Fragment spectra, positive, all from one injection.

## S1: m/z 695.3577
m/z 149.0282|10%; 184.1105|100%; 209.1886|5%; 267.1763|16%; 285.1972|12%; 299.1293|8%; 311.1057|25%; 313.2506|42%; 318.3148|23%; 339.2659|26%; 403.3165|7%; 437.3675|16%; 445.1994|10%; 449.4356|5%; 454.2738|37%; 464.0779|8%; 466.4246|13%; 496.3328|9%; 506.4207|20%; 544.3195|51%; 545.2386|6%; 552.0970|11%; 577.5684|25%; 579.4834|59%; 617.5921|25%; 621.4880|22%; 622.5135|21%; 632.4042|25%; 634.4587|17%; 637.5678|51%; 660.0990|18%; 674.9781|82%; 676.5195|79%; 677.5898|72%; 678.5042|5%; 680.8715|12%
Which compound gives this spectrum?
Tentative composition C35H57N2O8P2+. This ion alone may not settle the call. Much of the strong signal is not assigned to this ion. RT 474 s.

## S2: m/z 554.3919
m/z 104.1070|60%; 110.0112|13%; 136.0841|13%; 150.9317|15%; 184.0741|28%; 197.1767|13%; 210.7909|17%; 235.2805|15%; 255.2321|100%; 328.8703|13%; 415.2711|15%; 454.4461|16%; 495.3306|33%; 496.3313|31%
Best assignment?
Tentative composition C26H57N3O7P+. This scan alone may not settle the call. RT 462 s.
Fragment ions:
104.1070 = C5H14NO+
110.0112 = C4H2N2O2+•
184.0741 = C5H15NO4P+
255.2321 = C16H31O2+

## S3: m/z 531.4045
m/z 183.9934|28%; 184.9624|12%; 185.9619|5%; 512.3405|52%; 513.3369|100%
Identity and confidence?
Tentative composition C33H55O5+. This scan alone may not settle the call. Much of the strong signal is not assigned to this ion. RT 464 s.

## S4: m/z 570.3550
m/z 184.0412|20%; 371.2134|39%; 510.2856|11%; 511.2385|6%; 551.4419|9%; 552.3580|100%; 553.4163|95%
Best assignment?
The ion is C30H53NO7P+. This scan alone may not settle the call. Much of the strong signal is not assigned to this ion. RT 446 s.

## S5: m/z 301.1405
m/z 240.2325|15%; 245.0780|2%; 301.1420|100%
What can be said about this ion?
Tentative composition C16H22NaO4+. RT 465 s.

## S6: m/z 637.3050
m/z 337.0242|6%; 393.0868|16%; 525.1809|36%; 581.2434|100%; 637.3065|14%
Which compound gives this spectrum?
Tentative composition C33H51O8P2+. This ion alone may not settle the call. RT 473 s.
Fragment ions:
337.0242 = C11H15O8P2+
393.0868 = C15H23O8P2+
525.1809 = C25H35O8P2+
581.2434 = C29H43O8P2+
637.3065 = C33H51O8P2+ (precursor)

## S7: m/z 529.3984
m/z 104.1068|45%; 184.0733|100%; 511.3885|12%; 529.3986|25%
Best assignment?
Losses from the precursor: H2O to 511.3885. Low-mass fragments fit 104.1068 C5H14NO+. Commonly read as 104.1068 (choline), though other structures fit. RT 485 s.

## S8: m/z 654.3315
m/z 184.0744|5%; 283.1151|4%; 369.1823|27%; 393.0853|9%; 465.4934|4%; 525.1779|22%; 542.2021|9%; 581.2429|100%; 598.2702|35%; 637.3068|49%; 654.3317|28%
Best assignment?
Tentative composition C33H54NO8P2+. This scan alone may not settle the call. RT 474 s.
Fragment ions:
184.0744 = C5H15NO4P+
369.1823 = C19H30O5P+
393.0853 = C15H23O8P2+
581.2429 = C29H43O8P2+
598.2702 = C29H46NO8P2+
637.3068 = C33H51O8P2+
654.3317 = C33H54NO8P2+ (precursor)

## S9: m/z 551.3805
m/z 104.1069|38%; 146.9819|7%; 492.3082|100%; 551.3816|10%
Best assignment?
Losses from the precursor: C3H9N to 492.3082. Low-mass fragments fit 104.1069 C5H14NO+. Commonly read as 104.1069 (choline), though other structures fit. RT 463 s.

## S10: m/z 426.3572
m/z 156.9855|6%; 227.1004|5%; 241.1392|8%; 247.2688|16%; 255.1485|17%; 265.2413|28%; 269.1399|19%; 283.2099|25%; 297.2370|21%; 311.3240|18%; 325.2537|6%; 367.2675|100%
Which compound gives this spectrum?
Tentative composition C25H48NO4+. This scan alone may not settle the call. Much of the strong signal is not assigned to this ion. RT 450 s.

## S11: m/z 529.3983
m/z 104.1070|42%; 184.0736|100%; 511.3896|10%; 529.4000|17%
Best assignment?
Losses from the precursor: H2O to 511.3896. Tentative formulas, best first: C32H53N2O4+ (84% of fragment height). If right, neutral C32H52N2O4, [M+H]+. If C32H53N2O4+: main product ions: 511.3896 C32H51N2O3+, 104.1070 C5H14NO+. RT 461 s.

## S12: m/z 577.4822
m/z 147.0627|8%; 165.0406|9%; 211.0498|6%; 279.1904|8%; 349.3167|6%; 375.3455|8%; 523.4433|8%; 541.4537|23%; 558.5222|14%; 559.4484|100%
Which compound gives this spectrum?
Tentative composition C36H65O5+. This scan alone may not settle the call. Much of the strong signal is not assigned to this ion. RT 445 s.

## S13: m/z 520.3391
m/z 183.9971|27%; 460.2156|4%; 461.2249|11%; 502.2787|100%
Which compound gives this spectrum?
The ion is C26H51NO7P+. This scan alone may not settle the call. Much of the strong signal is not assigned to this ion. RT 441 s.

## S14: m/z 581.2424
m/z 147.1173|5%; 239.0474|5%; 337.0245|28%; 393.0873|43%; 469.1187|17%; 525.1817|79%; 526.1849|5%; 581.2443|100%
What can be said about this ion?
Losses from the precursor: C4H8 to 525.1817. Low-mass fragments fit 147.1173 C11H15+. RT 478 s.

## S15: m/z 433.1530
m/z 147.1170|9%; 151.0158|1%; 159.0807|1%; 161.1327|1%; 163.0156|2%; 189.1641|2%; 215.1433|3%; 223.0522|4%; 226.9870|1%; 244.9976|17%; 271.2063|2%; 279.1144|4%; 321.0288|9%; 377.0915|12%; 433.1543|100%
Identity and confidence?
Losses from the precursor: C4H8 to 377.0915. Low-mass fragments fit 161.1327 C12H17+, 147.1170 C11H15+. Tentative formulas, best first: C24H27NaO4P+ (100% of fragment height). RT 457 s.

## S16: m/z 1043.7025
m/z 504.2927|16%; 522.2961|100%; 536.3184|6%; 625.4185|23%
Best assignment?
Tentative composition C52H105N2O14P2+. This scan alone may not settle the call. Much of the strong signal is not assigned to this ion. RT 471 s.

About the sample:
Organism: Homo sapiens
Acquired on: LTQ Velos ETD
Clinical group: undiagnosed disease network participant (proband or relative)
Method: LC-MS/MS lipidomics positive mode
Material: blood plasma
Title: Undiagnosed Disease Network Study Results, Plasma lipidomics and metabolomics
